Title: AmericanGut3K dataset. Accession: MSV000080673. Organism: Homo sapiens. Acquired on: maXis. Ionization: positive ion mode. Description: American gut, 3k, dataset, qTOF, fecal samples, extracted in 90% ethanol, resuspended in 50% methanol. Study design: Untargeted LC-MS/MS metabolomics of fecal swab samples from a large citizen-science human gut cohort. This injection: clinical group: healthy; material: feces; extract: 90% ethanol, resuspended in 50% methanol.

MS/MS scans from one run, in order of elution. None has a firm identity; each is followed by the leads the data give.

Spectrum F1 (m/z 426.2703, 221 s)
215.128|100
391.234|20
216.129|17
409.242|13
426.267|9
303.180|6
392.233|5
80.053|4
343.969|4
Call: Likely formula C19H36O9 ([M+NH4]+, ion C19H40NO9+). This scan alone may not settle the call.
Chance of each structure for C19H36O9 [M+NH4]+: O=C(O)CCCCCCCC(=O)OCCOCCOCCOCCOCCO (in silico), p=17%; none of these, p=83%
Peak formulas, by exact mass: 426.267: precursor; 391.234: C19H35O8+ loss of H2O + NH3; 215.128: C11H19O4+

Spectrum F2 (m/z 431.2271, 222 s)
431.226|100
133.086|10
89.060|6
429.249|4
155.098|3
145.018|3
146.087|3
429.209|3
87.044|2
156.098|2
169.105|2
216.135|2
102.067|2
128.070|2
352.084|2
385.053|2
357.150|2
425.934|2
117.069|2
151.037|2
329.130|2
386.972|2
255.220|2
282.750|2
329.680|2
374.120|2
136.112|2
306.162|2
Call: Ion formula probably C19H36NaO9+. Another ion of the same compound would help confirm this.

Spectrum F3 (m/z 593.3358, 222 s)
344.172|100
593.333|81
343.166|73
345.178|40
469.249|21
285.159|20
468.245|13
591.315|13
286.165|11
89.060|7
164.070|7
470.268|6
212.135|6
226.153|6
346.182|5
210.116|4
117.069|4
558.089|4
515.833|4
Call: Likely formula C33H44N4O6 ([M+H]+, ion C33H45N4O6+). Likely class: Tetrapyrroles and derivatives.
Chance of each structure for C33H44N4O6 [M+H]+: CCC1=C(C)C(=O)NC1CC1=NC(=Cc2[nH]c(CC3NC(=O)C(CC)C3C)c(C)c2CCC(=O)O)C(CCC(=O)O)=C1C (in silico), p=12%; CCC=C(C)C(Cc1[nH]c(C=C2N=C(CC3NC(=O)C(C)=C3CC)C(C)=C2CCC(=O)O)c(CCC(=O)O)c1C)NC=O, p=4%; none of these, p=84%
Peak formulas, by exact mass: 593.333: precursor; 469.249: C30H33N2O3+; 344.172: C19H24N2O4+•; 343.166: C19H23N2O4+; 286.165: C14H24NO5+; 164.070: C9H10NO2+; 117.069: C9H9+

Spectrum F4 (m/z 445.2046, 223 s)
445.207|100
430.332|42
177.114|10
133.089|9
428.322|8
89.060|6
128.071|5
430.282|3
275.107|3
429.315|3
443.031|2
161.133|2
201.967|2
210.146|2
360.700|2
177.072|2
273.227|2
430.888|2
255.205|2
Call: By mass alone: 161.133 C12H17+, 128.071 C6H10NO2+, 89.060 C4H9O2+.

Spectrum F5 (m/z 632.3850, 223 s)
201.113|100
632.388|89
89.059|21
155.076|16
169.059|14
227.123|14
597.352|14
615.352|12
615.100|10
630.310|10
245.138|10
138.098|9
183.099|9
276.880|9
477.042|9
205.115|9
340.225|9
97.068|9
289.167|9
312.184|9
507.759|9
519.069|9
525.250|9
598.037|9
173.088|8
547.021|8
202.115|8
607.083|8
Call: Likely formula C28H54O14 ([M+NH4]+, ion C28H58NO14+). This scan alone may not settle the call.
Chance of each structure for C28H54O14 [M+NH4]+: O=C(CCCCCCC(=O)OCCOCCOCCOCCOCCO)OCCOCCOCCOCCOCCO (in silico), p=10%; O=C(O)CCCCCCC(=O)OCCOCCOCCOCCOCCOCCOCCOCCOCCOCCO (in silico), p=4%; none of these, p=86%
Peak formulas, by exact mass: 632.388: precursor; 201.113: C10H17O4+; 89.059: C4H9O2+

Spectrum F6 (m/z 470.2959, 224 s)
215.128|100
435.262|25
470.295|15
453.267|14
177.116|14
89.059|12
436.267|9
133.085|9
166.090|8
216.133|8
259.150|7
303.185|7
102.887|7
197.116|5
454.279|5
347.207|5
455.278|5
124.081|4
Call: Likely formula C21H40O10 ([M+NH4]+, ion C21H44NO10+). This scan alone may not settle the call.
Chance of each structure for C21H40O10 [M+NH4]+: O=C(O)CCCCCCCC(=O)OCCOCCOCCOCCOCCOCCO (in silico), p=15%; none of these, p=85%
Peak formulas, by exact mass: 470.295: precursor; 215.128: C11H19O4+; 177.116: C11H15NO+•

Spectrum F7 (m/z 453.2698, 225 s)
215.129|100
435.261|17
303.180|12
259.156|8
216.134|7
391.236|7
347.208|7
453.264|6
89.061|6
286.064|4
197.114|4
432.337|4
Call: Likely formula C21H40O10 ([M+H]+, ion C21H41O10+). This scan alone may not settle the call.
Chance of each structure for C21H40O10 [M+H]+: O=C(O)CCCCCCCC(=O)OCCOCCOCCOCCOCCOCCO (in silico), p=16%; none of these, p=84%
Peak formulas, by exact mass: 347.208: C17H31O7+; 303.180: C15H27O6+; 215.129: C11H19O4+; 89.061: C4H9O2+

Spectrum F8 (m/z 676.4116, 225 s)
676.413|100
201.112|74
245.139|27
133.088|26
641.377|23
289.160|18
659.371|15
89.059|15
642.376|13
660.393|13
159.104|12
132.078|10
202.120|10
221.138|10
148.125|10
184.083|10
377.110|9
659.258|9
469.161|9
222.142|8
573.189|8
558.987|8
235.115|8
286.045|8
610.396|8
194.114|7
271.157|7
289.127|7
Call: Ion formula probably C30H62NO15+. Another ion of the same compound would help confirm this.
Peak formulas, by exact mass: 676.413: precursor; 641.377: C30H57O14+ loss of H2O + NH3; 289.160: C21H21O+; 245.139: C12H21O5+; 221.138: C10H21O5+; 201.112: C10H17O4+; 159.104: C11H13N+•; 148.125: C11H16+•; 89.059: C4H9O2+

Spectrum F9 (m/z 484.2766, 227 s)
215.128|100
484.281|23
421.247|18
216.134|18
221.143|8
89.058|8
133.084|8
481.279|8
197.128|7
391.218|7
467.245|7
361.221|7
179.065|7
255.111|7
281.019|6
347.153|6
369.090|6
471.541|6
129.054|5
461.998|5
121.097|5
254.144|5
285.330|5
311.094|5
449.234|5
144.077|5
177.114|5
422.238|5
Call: By mass alone: 144.077 C5H10N3O2+, 121.097 C4H13N2O2+.

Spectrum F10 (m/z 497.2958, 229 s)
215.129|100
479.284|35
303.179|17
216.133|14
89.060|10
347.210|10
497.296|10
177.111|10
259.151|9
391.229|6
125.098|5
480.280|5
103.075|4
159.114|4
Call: Ion formula probably C23H45O11+. This scan alone may not settle the call.
Chance of each structure for C23H44O11 [M+H]+: C#CCOCCOCCOCCOCCOCCOCCOCCOCCOCCOCCO, p=15%; none of these, p=85%
Peak formulas, by exact mass: 497.296: precursor; 479.284: C23H43O10+ loss of H2O; 215.129: C11H19O4+; 103.075: C5H11O2+; 89.060: C4H9O2+

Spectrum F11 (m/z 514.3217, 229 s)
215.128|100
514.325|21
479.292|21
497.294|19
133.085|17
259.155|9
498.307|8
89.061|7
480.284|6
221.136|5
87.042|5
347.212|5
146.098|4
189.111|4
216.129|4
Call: Likely formula C23H44O11 ([M+NH4]+, ion C23H48NO11+). This scan alone may not settle the call.
Chance of each structure for C23H44O11 [M+NH4]+: O=C(O)CCCCCCCC(=O)OCCOCCOCCOCCOCCOCCOCCO (in silico), p=12%; O=C(CCCCCCCC(=O)OCCOCCOCCOCCO)OCCOCCOCCO (in silico), p=5%; none of these, p=83%
Peak formulas, by exact mass: 514.325: precursor; 259.155: C13H23O5+; 215.128: C11H19O4+; 89.061: C4H9O2+

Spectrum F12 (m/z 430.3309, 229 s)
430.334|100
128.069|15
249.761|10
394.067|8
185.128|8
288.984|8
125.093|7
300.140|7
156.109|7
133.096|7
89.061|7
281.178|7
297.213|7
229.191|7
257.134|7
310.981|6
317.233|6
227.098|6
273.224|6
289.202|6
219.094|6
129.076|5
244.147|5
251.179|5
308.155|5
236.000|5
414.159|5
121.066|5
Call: Ion formula probably C27H44NO3+. This scan alone may not settle the call.

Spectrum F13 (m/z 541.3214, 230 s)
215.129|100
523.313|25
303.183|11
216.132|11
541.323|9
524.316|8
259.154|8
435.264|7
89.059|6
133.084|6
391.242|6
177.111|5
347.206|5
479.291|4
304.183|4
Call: Ion formula probably C25H49O12+. This scan alone may not settle the call.

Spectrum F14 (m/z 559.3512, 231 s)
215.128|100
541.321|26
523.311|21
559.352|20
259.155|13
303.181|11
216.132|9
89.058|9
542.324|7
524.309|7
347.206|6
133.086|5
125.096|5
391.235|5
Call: Ranked ion formulas (unconfirmed): C30H47N4O6+ (score 0.13, explains 71%).

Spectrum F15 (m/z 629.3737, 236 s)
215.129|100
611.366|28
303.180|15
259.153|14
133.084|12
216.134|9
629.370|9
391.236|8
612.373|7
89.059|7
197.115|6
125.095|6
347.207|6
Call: Likely formula C29H56O14 ([M+H]+, ion C29H57O14+). This scan alone may not settle the call.
Chance of each structure for C29H56O14 [M+H]+: C#CCOCCOCCOCCOCCOCCOCCOCCOCCOCCOCCOCCOCCOCCO, p=35%; none of these, p=65%
Peak formulas, by exact mass: 629.370: precursor; 611.366: C29H55O13+ loss of H2O; 347.207: C17H31O7+; 303.180: C15H27O6+; 215.129: C11H19O4+; 89.059: C4H9O2+

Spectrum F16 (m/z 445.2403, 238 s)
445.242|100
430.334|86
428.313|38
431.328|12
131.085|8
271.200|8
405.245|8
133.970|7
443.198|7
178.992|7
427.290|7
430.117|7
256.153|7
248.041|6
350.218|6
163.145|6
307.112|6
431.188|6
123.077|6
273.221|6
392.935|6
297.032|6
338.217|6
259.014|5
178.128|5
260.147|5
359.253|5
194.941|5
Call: By mass alone: 163.145 C7H19N2O2+.

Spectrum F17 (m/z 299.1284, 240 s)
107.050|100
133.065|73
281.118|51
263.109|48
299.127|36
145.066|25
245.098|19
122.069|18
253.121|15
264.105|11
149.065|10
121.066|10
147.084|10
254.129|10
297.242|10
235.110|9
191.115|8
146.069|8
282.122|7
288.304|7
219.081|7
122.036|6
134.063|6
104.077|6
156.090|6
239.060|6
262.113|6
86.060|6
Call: [M+H]+ of C18H18O4; a weak lead is Enterolactone, O=C1OCC(Cc2cccc(O)c2)C1Cc1cccc(O)c1 or something close to it. This scan alone may not settle the call.
Chance of each structure for C18H18O4 [M+H]+: Enterolactone, O=C1OCC(Cc2cccc(O)c2)C1Cc1cccc(O)c1, p=31%; 3,4-bis[(4-hydroxyphenyl)methyl]oxolan-2-one, O=C1OCC(Cc2ccc(O)cc2)C1Cc1ccc(O)cc1, p=6%; none of these, p=63%
Peak formulas, by exact mass: 299.127: precursor; 281.118: C18H17O3+ loss of H2O; 219.081: C16H11O+ loss of C2H8O3; 145.066: C10H9O+; 133.065: C9H9O+; 107.050: C7H7O+

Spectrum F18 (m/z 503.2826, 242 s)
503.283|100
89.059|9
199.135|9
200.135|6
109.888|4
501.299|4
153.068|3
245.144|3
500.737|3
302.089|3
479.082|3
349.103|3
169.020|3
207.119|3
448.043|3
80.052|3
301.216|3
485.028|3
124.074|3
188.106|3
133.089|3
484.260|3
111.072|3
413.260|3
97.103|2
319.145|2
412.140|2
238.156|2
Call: Ion formula probably C23H44NaO10+. Another ion of the same compound would help confirm this.

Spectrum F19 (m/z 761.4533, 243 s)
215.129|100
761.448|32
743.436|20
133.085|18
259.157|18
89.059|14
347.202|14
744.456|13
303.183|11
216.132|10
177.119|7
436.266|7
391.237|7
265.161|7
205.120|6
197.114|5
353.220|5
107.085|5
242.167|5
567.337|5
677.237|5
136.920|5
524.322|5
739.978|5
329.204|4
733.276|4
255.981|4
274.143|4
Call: Likely formula C35H68O17 ([M+H]+, ion C35H69O17+). This scan alone may not settle the call.
Chance of each structure for C35H68O17 [M+H]+: O=C(O)CCCCCCCC(=O)OCCOCCOCCOCCOCCOCCOCCOCCOCCOCCOCCOCCOCCO (in silico), p=15%; none of these, p=85%
Peak formulas, by exact mass: 761.448: precursor; 567.337: C27H51O12+; 347.202: C24H27O2+; 215.129: C11H19O4+; 107.085: C8H11+; 89.059: C4H9O2+
